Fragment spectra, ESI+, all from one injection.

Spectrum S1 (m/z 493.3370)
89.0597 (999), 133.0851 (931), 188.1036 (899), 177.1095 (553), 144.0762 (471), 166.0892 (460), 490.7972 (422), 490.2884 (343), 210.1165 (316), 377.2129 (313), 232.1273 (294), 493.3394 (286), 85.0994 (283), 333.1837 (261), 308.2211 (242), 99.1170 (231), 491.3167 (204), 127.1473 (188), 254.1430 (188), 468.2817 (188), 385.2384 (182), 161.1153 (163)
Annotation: Ion formula probably C25H49O9+. Much of the strong signal is not assigned to this ion. RT = 6.9 min

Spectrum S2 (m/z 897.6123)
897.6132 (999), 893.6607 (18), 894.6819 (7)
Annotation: Ion formula probably C44H90NaO16+. Another ion of the same compound would help confirm this. RT = 6.9 min

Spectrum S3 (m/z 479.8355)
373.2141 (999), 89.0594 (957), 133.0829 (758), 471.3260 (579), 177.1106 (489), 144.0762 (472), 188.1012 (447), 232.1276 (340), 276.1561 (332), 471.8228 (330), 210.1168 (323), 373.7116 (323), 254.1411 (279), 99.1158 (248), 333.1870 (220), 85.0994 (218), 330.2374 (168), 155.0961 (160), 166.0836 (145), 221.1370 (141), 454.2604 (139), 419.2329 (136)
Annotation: Low-mass fragments fit 144.0762 C5H10N3O2+, 89.0594 C4H9O2+. RT = 6.9 min

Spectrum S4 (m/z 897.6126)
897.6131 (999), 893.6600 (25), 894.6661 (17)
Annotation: Ion formula probably C44H90NaO16+. Another ion of the same compound would help confirm this. RT = 6.9 min

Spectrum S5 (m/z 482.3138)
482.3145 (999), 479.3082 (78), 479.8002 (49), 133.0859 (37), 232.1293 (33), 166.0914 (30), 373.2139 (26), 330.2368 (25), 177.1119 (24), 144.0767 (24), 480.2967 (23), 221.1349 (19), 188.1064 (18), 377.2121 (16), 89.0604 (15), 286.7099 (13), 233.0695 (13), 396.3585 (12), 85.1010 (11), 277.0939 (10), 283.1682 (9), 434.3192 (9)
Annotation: Low-mass fragments fit 144.0767 C5H10N3O2+, 133.0859 C6H13O3+, 85.1010 C6H13+. RT = 6.9 min

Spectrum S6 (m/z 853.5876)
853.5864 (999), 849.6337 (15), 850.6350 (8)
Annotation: Ion formula probably C42H86NaO15+. Another ion of the same compound would help confirm this. RT = 6.9 min

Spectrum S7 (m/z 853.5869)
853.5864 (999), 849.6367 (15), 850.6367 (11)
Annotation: Ion formula probably C42H86NaO15+. Another ion of the same compound would help confirm this. RT = 7.0 min

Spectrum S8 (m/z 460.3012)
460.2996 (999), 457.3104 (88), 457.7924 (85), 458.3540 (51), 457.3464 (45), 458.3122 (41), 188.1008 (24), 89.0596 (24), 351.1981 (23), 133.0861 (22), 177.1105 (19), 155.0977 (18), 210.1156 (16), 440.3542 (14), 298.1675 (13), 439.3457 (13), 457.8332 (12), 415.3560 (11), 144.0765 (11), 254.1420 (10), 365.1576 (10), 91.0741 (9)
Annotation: Low-mass fragments fit 144.0765 C5H10N3O2+, 133.0861 C6H13O3+, 89.0596 C4H9O2+. RT = 7.0 min

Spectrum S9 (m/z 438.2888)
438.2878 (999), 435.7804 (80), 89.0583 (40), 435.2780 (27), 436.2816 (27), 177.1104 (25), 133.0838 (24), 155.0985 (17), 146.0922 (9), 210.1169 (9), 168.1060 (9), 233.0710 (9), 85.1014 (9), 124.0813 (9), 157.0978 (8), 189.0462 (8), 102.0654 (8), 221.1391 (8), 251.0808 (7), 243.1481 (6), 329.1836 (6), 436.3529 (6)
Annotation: Low-mass fragments fit 146.0922 C5H12N3O2+, 102.0654 C3H8N3O+, 85.1014 C6H13+. RT = 7.0 min

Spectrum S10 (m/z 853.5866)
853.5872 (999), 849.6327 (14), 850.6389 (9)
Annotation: Ion formula probably C42H86NaO15+. Another ion of the same compound would help confirm this. RT = 7.0 min

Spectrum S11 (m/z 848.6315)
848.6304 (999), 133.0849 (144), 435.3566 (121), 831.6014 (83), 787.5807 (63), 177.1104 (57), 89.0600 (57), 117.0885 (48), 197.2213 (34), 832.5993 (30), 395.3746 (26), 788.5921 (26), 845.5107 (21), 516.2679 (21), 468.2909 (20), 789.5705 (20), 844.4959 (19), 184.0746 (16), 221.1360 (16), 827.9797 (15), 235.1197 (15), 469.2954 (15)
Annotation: Ion formula probably C42H90NO15+. This scan alone may not settle the call. Confidence 0.73. RT = 7.0 min.
Peak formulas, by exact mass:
- 89.0600: C4H9O2+
- 133.0849: C6H13O3+
- 184.0746: C12H10NO+
- 235.1197: C13H17NO3+•
- 831.6014: C42H87O15+ loss of NH3
- 832.5993: C41H86NO15+ loss of CH4
- 848.6304: C42H90NO15+ precursor

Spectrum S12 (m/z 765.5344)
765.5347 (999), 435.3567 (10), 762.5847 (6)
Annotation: Ion formula probably C38H78NaO13+. Another ion of the same compound would help confirm this. RT = 7.0 min

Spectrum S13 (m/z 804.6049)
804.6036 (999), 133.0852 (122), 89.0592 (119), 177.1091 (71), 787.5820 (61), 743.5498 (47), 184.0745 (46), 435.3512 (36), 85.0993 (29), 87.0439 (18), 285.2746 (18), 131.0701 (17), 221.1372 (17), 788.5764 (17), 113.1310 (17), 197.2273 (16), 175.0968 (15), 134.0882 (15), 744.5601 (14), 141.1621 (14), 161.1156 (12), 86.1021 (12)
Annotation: Low-mass fragments fit 131.0701 C6H11O3+, 89.0592 C4H9O2+, 87.0439 C4H7O2+. RT = 7.0 min

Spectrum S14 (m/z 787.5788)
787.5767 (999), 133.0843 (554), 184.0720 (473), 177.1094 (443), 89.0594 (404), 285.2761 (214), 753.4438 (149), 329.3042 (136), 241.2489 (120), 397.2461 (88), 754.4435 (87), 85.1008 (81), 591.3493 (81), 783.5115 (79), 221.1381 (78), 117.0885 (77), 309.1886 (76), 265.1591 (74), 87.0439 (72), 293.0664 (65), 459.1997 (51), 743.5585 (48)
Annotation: Low-mass fragments fit 89.0594 C4H9O2+, 87.0439 C4H7O2+, 85.1008 C6H13+. RT = 7.0 min

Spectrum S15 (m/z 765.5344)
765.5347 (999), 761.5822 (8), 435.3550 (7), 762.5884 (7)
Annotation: Ion formula probably C38H78NaO13+. Another ion of the same compound would help confirm this. RT = 7.0 min
